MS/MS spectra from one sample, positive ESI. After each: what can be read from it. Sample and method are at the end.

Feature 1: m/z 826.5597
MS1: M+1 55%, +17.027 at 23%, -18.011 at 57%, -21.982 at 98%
184.0732	999	C5H15NO4P+
192.0478	30
240.1739	26
826.5495	40	C45H81NO10P+ (precursor)
Annotation?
Ion formula probably C45H81NO10P+. This scan alone may not settle the call. Retention time: 302 s. Energy setting: 30.
Structure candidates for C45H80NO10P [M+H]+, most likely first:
- CCCCCCCCCCCCCCCCC(=O)OCC(COP(=O)([O-])OCC[N+](C)(C)C)OC(=O)CCCC=CCC1C=CC(=O)C1C=CC(O)CCCCC (8%)
- CCCCCCCCCCCCCCCCC(=O)OC(COC(=O)CCCC=CCC1C=CC(=O)C1C=CC(O)CCCCC)COP(=O)([O-])OCC[N+](C)(C)C (4%)
- other (88%)

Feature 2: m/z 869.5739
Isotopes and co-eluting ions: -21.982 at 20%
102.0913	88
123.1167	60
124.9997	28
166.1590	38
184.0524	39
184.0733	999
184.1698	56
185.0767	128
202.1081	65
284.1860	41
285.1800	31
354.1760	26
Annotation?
Low-mass fragments fit 123.1167 C9H15+, 102.0913 C5H12NO+. Retention time: 282 s. Energy setting: 30.

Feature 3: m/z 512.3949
89.0605	61
103.9126	54
123.1165	307	C9H15+
133.0858	159
255.2327	92
264.8838	50
312.2896	999	C19H38NO2+
472.7306	56
512.3950	290	C29H54NO6+ (precursor)
What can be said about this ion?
C29H54NO6+; most likely C29H53NO6 as [M+H]+. No structure assigned. The spectrum may be mixed. Retention time: 314 s. Energy setting: 30.
Structure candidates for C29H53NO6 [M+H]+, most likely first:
- CCCCCCCCCCCCCC(=O)OCCN1C(C)(C)CC(OC(=O)CCC(=O)O)CC1(C)C (in silico) (17%)
- other (83%)

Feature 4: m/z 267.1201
123.0792	857
169.0861	999	C9H13O3+ (C3H7NaO2 lost)
179.1034	728	C9H16NaO2+ (C3H4O3 lost)
209.1176	681	C12H17O3+ (H3NaO2 lost)
267.1195	896	C12H20NaO5+ (precursor)
Annotation?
Ion formula probably C12H20NaO5+. This spectrum alone may not be enough to confirm it. The spectrum may be mixed. Retention time: 340 s. Energy setting: 30.

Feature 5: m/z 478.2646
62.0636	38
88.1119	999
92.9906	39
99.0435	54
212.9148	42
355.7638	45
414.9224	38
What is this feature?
Low-mass fragments fit 99.0435 C5H7O2+, 88.1119 C5H14N+. The spectrum may be mixed. Retention time: 343 s. Energy setting: 30.

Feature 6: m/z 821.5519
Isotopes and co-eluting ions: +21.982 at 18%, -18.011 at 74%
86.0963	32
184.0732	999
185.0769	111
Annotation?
Likely the lipid PC 38:7;O (C46H78NO9P, [M+H]+). The selected precursor is its M+1 isotope peak. Retention time: 328 s. Energy setting: 30.

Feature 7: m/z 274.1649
54.0269	460
77.9271	451
101.0592	450	C5H9O2+ (C8H15NO3 lost)
113.0596	612	C6H9O2+ (C7H15NO3 lost)
193.1236	595
204.1717	462
211.1334	615	C12H19O3+ (CH5NO2 lost)
239.1284	999	C13H19O4+ (H2O + NH3 lost)
257.1389	400	C13H21O5+ (NH3 lost)
What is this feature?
C13H24NO5+; most likely C13H20O5 as [M+NH4]+. No structure assigned. The spectrum may be mixed. Retention time: 282 s. Energy setting: 30.

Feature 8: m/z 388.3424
70.6193	135
84.4993	117
88.1119	999
129.0549	424	C6H9O3+
312.3826	112
Identity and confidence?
Composition C22H46NO4+; not identified further. This scan alone may not settle the call. The spectrum may be mixed. Retention time: 342 s. Energy setting: 30.

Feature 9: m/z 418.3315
59.0603	106
88.1119	345	C5H14N+
120.0810	647	C8H10N+
180.1020	999	C10H14NO2+
Best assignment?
C26H44NO3+; most likely C26H43NO3 as [M+H]+. No structure assigned. The spectrum may be mixed. Retention time: 309 s. Energy setting: 30.
Structure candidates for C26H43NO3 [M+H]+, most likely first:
- Phe-C17:0, CCCCCCCCCCCCCCCCC(=O)NC(Cc1ccccc1)C(=O)O (in silico) (8%)
- methyl (2S)-2-(hexadecanoylamino)-3-phenylpropanoate, CCCCCCCCCCCCCCCC(=O)NC(Cc1ccccc1)C(=O)OC (in silico) (4%)
- 3-(hexadecanoylamino)-4-phenylbutanoic acid, CCCCCCCCCCCCCCCC(=O)NC(CC(=O)O)Cc1ccccc1 (3%)
- other (85%)

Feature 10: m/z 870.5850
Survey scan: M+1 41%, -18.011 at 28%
124.9999	21
184.0732	999	C5H15NO4P+
185.0765	30
870.5843	57	C47H85NO11P+ (precursor)
Identity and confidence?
Ion formula probably C47H85NO11P+. Another ion of the same compound would help confirm this. Retention time: 309 s. Energy setting: 30.

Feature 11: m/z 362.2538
97.0643	657	C6H9O+
99.0441	999	C5H7O2+
113.0592	758	C6H9O2+
206.3555	472
What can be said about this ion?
Composition C18H36NO6+; not identified further. The spectrum may be mixed. Retention time: 288 s. Energy setting: 30.

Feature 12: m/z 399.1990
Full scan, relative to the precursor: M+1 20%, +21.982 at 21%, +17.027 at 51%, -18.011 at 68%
53.0438	708
59.0605	762
123.0419	916	C5H8NaO2+
181.0856	834	C10H13O3+
207.0996	856	C10H16NaO3+ (C8H16O5 lost)
399.1938	999	C18H32NaO8+ (precursor)
What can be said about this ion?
Ion formula probably C18H32NaO8+. Retention time: 294 s. Energy setting: 30.

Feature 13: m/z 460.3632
59.0604	999
88.1121	504
97.0642	337	C6H9O+
119.0855	943	C9H11+
281.0616	293
Which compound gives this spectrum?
Ion formula probably C25H50NO6+. This spectrum alone may not be enough to confirm it. The spectrum may be mixed. Retention time: 293 s. Energy setting: 30.

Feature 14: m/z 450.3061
59.0604	580
60.0808	787	C3H10N+
67.0538	226	C5H7+
88.1122	999	C5H14N+
97.0644	267	C6H9O+
113.0595	245	C6H9O2+
271.0327	219
What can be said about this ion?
Ion formula probably C22H44NO8+. Another ion of the same compound would help confirm this. The spectrum may be mixed. Retention time: 335 s. Energy setting: 30.

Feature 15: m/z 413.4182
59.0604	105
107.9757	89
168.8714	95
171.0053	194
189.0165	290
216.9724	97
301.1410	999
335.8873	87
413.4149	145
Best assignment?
Ion formula probably C26H54NO2+. The selected precursor is its M+1 isotope peak. The spectrum may be mixed. Retention time: 306 s. Energy setting: 30.

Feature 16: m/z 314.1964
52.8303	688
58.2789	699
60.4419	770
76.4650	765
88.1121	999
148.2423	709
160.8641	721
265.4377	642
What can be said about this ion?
Ion formula probably C16H28NO5+. Another ion of the same compound would help confirm this. Some main peaks are unassigned, so the spectrum may be mixed. The spectrum may be mixed. Retention time: 340 s. Energy setting: 30.

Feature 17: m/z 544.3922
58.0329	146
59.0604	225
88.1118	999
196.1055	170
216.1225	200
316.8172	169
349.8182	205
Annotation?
Low-mass fragments fit 88.1118 C5H14N+, 59.0604 C2H7N2+. The spectrum may be mixed. Retention time: 290 s. Energy setting: 30.

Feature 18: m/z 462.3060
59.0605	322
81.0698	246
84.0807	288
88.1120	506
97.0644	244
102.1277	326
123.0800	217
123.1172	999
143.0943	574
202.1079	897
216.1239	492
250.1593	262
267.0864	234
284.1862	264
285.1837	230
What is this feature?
Low-mass fragments fit 123.0800 C8H11O+, 102.1277 C6H16N+, 97.0644 C6H9O+, 88.1120 C5H14N+, 84.0807 C5H10N+, 81.0698 C6H9+, 59.0605 C2H7N2+. Often a marker: 84.0807 (lysine or pipecolate immonium); isomers are possible. The spectrum may be mixed. Retention time: 289 s. Energy setting: 30.

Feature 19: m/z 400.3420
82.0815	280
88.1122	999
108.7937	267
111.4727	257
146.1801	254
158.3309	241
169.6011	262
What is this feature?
Composition C23H46NO4+; not identified further. Some main peaks are unassigned, so the spectrum may be mixed. The spectrum may be mixed. Retention time: 318 s. Energy setting: 30.

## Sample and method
Source: Caenorhabditis elegans
Instrument: Thermo Orbitrap ID-X Tribrid
Sample metadata: time: day 1 adult; medium: NGM plates with OP50, 51 mM NaCl; material: whole worms (day 1 adults); method: positive mode lipidomics, C18; genotype: osm-8(dr170) mutant; sample source: C.Elegans tissue
Title: Soma to neuron communication links stress adaptation to stress avoidance behavior
